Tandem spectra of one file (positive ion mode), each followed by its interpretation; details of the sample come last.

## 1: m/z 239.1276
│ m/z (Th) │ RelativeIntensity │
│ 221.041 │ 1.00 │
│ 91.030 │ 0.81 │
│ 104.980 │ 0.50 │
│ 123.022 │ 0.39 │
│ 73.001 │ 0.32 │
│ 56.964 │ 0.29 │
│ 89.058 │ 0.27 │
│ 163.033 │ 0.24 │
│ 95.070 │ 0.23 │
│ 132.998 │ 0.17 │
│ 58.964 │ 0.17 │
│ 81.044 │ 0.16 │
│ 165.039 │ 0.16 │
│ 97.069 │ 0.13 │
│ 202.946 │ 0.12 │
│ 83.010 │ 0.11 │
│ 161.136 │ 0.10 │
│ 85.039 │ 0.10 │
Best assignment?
Unassigned. It comes off at 1.3 min.

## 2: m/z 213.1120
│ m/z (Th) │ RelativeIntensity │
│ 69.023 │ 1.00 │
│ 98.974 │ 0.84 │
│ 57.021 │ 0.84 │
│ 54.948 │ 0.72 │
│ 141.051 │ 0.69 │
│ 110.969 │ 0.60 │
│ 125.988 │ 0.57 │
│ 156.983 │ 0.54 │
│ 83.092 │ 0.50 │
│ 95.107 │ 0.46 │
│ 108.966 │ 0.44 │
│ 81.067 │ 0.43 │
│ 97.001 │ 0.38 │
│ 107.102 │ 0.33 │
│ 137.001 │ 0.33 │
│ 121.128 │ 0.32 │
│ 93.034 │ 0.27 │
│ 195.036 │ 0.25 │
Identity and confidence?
Unassigned. It comes off at 1.3 min.

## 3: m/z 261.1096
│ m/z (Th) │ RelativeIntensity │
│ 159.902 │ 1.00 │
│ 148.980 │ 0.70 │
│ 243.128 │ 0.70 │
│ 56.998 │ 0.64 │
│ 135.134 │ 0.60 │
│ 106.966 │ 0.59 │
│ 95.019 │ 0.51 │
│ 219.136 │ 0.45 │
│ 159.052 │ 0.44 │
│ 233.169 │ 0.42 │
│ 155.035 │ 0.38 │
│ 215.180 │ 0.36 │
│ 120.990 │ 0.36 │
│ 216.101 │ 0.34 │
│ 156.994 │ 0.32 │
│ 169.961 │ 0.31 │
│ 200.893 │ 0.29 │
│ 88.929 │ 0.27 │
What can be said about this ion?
Best ion formula, uncertain: C13H18NaO4+. This spectrum alone may not be enough to confirm it. Some main peaks are unassigned, so the spectrum may be mixed. It comes off at 1.2 min.

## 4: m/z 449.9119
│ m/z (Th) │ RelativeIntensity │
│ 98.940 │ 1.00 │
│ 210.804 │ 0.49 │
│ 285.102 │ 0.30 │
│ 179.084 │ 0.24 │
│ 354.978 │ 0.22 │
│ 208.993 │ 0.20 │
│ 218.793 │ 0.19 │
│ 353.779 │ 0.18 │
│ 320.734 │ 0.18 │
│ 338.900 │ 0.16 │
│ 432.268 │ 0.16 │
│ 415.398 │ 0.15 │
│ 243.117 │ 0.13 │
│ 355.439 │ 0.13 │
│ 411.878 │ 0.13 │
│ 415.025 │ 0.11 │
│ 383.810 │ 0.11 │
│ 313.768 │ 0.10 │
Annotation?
Reads as inorganic or metal-containing ion. Confidence 0.65. It comes off at 1.2 min.

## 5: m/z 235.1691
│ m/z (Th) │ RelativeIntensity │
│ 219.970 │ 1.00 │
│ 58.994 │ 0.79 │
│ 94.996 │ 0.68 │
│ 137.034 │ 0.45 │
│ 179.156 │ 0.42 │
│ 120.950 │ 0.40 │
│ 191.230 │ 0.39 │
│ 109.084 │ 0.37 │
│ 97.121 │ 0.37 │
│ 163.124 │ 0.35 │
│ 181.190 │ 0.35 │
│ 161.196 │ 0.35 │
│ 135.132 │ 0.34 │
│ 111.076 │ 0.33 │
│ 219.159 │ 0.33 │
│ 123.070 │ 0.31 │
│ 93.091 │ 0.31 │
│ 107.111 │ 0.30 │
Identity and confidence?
Best ion formula, uncertain: C15H23O2+. Some main peaks are unassigned, so the spectrum may be mixed. It comes off at 1.2 min.

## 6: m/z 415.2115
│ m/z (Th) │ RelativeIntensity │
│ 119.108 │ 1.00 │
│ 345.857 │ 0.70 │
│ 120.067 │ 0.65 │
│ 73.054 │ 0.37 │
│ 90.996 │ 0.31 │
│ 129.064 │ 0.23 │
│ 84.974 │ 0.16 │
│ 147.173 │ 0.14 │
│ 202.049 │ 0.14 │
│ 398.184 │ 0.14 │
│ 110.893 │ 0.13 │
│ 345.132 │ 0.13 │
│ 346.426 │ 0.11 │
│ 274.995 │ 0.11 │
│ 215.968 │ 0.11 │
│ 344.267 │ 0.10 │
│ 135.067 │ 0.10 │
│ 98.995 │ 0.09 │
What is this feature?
Best ion formula, uncertain: C24H31O6+. This scan alone may not settle the call. Some main peaks are unassigned, so the spectrum may be mixed. It comes off at 1.3 min.

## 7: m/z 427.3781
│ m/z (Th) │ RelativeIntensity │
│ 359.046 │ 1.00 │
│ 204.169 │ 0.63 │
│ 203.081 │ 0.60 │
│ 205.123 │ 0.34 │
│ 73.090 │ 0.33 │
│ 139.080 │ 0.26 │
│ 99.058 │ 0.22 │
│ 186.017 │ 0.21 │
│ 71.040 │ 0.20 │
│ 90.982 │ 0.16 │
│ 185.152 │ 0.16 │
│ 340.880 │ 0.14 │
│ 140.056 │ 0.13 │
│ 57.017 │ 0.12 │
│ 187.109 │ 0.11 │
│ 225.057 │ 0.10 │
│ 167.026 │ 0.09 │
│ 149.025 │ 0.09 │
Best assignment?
The ion is C26H51O4+. This scan alone may not settle the call. Some main peaks are unassigned, so the spectrum may be mixed. It comes off at 1.3 min.

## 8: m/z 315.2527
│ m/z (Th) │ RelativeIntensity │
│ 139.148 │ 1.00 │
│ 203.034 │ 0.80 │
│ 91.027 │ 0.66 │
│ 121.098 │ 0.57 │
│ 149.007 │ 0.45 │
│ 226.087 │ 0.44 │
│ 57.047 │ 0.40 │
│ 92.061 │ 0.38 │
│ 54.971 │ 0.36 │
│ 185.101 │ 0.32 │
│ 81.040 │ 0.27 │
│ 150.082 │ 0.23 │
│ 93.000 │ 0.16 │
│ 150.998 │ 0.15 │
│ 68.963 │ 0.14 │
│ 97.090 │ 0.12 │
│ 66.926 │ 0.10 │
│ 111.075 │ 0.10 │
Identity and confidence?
Best ion formula, uncertain: C18H35O4+. Some main peaks are unassigned, so the spectrum may be mixed. It comes off at 1.3 min.

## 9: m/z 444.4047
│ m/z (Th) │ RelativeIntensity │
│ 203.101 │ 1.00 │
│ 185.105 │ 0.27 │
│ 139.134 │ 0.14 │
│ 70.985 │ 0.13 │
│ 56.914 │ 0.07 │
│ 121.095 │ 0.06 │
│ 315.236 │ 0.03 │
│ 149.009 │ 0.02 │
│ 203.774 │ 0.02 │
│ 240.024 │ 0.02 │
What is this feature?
Best ion formula, uncertain: C26H54NO4+. This scan alone may not settle the call. Some main peaks are unassigned, so the spectrum may be mixed. It comes off at 1.3 min.

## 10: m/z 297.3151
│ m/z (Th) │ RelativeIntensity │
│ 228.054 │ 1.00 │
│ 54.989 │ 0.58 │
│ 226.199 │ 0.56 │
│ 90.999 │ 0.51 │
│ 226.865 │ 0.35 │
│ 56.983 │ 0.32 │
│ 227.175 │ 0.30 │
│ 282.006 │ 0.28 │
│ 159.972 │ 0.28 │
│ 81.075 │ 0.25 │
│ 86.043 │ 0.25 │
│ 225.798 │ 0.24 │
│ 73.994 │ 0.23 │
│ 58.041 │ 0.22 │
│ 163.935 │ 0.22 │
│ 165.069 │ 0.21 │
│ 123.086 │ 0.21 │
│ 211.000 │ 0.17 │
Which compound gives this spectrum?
Unassigned. It comes off at 1.3 min.

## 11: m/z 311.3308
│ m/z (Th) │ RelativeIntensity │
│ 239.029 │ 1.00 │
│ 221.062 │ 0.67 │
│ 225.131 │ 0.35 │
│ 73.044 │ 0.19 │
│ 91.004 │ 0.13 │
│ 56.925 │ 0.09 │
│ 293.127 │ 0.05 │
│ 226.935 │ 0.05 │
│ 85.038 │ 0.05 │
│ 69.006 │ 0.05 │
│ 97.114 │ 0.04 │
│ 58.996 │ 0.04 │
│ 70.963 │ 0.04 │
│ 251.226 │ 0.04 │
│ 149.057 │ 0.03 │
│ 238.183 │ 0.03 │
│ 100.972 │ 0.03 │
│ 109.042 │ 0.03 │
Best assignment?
Reads as siloxane background ion. This scan alone may not settle the call. Confidence 0.93. It comes off at 1.2 min.

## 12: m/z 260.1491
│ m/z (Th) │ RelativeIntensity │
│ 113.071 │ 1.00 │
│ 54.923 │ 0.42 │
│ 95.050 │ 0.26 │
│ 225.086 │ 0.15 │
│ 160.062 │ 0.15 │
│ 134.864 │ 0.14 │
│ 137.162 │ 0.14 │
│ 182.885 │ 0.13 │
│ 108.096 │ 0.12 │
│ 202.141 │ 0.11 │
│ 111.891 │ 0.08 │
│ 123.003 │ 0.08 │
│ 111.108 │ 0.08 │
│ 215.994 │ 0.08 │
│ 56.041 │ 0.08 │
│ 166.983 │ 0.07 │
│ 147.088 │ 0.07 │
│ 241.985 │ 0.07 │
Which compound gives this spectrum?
Best ion formula, uncertain: C12H22NO5+. This scan alone may not settle the call. Some main peaks are unassigned, so the spectrum may be mixed. It comes off at 1.3 min.

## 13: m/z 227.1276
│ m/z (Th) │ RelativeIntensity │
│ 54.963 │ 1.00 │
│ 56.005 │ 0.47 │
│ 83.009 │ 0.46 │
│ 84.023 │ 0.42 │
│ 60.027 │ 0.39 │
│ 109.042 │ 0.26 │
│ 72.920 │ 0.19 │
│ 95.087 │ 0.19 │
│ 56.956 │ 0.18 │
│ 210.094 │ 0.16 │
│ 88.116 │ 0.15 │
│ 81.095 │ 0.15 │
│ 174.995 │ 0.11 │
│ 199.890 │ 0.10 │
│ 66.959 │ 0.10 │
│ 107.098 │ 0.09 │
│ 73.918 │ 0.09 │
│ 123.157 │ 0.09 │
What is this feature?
The ion is C12H19O4+. This scan alone may not settle the call. Some main peaks are unassigned, so the spectrum may be mixed. It comes off at 1.3 min.

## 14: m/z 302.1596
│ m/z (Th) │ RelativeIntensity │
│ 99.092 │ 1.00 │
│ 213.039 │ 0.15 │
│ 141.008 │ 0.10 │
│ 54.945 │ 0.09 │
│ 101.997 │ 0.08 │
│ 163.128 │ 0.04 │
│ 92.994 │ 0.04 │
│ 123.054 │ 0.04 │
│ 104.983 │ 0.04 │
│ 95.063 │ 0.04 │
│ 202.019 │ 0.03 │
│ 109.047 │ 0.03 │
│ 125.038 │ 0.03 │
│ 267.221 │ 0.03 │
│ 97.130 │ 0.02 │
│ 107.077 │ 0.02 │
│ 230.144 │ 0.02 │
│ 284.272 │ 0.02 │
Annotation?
The ion is C14H24NO6+. This scan alone may not settle the call. Some main peaks are unassigned, so the spectrum may be mixed. It comes off at 1.3 min.

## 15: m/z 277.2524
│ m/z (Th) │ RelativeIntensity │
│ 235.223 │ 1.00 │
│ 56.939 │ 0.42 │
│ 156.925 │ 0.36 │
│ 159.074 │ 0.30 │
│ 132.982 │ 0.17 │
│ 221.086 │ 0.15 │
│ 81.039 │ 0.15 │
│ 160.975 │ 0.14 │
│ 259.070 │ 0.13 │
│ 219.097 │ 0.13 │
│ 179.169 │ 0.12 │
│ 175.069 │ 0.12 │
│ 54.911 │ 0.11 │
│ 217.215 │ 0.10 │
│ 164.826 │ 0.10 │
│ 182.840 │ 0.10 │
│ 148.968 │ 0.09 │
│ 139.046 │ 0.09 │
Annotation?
Best ion formula, uncertain: C19H33O+. This scan alone may not settle the call. Some main peaks are unassigned, so the spectrum may be mixed. It comes off at 1.2 min.

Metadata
Source: Homo sapiens
Acquired on: Orbitrap Eclipse
Preparation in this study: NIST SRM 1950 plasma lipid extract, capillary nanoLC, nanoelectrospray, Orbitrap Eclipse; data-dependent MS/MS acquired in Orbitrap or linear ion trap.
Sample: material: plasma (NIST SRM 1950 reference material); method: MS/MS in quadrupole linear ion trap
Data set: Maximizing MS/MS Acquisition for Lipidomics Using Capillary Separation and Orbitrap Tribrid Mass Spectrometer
